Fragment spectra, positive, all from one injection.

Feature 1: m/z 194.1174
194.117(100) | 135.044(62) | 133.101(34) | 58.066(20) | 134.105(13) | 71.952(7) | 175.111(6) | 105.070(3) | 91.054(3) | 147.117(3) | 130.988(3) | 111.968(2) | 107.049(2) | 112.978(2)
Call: Ion C11H16NO2+, likely [M+H]+ of C11H15NO2; structure open. Estimated probability 0.89. Observed at 156 s.
Peaks:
  194.117 = C11H16NO2+ precursor
  135.044 = C8H7O2+ (loss of C3H9N)
  133.101 = C10H13+ (loss of CH3NO2)
  105.070 = C8H9+ (loss of C3H7NO2)
  91.054 = C7H7+
  58.066 = C3H8N+

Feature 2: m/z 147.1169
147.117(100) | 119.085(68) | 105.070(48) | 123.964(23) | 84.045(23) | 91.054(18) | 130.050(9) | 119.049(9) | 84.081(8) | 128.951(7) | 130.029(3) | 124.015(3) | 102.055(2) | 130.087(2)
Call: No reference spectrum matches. Formula: undetermined. Neutral losses: C2H4 to 119.085, C3H6 to 105.070, C4H8 to 91.054. By mass alone: 119.085 C9H11+, 105.070 C8H9+, 91.054 C7H7+. Commonly read as 91.054 (benzyl or tropylium), though other structures fit. Observed at 157 s.

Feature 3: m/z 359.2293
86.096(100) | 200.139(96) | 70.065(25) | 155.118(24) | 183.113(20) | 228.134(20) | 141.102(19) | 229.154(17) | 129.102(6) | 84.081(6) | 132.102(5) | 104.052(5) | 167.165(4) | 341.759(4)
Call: [M+H]+ of C16H30N4O5; a weak lead is Asn-Leu-Ile, CCC(C)C(NC(=O)C(CC(C)C)NC(=O)C(N)CC(N)=O)C(=O)O or something close to it. Likely class: Polypeptides. Estimated probability 0.52. Observed at 158 s.
Peaks:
  229.154 = C11H21N2O3+
  228.134 = C10H18N3O3+
  200.139 = C9H18N3O2+
  183.113 = C9H15N2O2+
  155.118 = C8H15N2O+
  141.102 = C7H13N2O+
  132.102 = C6H14NO2+
  129.102 = C6H13N2O+
  86.096 = C5H12N+
  84.081 = C5H10N+
  70.065 = C4H8N+

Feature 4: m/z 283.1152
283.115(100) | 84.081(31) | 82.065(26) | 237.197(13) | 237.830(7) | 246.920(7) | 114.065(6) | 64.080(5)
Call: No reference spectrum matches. Formula: undetermined. By mass alone: 84.081 C5H10N+, 82.065 C5H8N+. Commonly read as 84.081 (lysine or pipecolate immonium), though other structures fit. Observed at 158 s.

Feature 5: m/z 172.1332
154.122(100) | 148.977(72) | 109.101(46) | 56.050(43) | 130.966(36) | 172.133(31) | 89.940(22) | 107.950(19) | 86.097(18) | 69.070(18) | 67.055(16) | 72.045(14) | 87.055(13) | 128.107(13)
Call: Likely gabapentin, NCC1(CC(=O)O)CCCCC1 (C9H17NO2, [M+H]+). Estimated probability 0.70. Observed at 158 s.
Structure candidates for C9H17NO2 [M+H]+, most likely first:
  gabapentin, NCC1(CC(=O)O)CCCCC1: 0.70
  not listed: 0.30
Peaks:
  172.133 = C9H18NO2+ precursor
  154.122 = C9H16NO+ (loss of H2O)
  128.107 = C7H14NO+ (loss of C2H4O)
  109.101 = C8H13+ (loss of CH5NO2)
  86.097 = C5H12N+ (loss of C4H6O2)
  72.045 = C3H6NO+
  69.070 = C5H9+
  67.055 = C5H7+
  56.050 = C3H6N+

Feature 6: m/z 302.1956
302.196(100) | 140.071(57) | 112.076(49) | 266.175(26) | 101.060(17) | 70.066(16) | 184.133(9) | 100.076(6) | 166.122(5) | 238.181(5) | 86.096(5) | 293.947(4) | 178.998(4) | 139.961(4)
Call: Ion C15H28NO5+, likely [M+H]+ of C15H27NO5; structure open. Estimated probability 0.90. Observed at 158 s.
Peaks:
  302.196 = C15H28NO5+ precursor
  266.175 = C15H24NO3+ (loss of 2 H2O)
  184.133 = C10H18NO2+
  166.122 = C10H16NO+
  140.071 = C7H10NO2+
  112.076 = C6H10NO+
  101.060 = C5H9O2+
  100.076 = C5H10NO+
  86.096 = C5H12N+
  70.066 = C4H8N+

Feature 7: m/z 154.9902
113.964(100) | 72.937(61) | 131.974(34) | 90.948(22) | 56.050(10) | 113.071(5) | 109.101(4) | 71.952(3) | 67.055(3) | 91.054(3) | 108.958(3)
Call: Reads as inorganic or metal-containing ion. Estimated probability 0.80. Observed at 159 s.

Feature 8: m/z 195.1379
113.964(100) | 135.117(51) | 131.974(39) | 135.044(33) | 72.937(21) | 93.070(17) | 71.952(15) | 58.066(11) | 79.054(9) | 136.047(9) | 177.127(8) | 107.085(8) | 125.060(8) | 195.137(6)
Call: Ion C12H19O2+, likely [M+H]+ of C12H18O2; structure open. Much of the strong signal is not assigned to this ion. Observed at 161 s.

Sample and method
Sample origin: Rattus
Mass spectrometer: Q Exactive
Preparation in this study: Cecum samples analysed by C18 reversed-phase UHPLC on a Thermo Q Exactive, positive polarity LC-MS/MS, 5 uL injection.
Material: cecum
Method: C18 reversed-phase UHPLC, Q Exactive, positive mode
Title: SEED - Rat Cecum
Tags: SEED, CMI, rat, cecum
MassIVE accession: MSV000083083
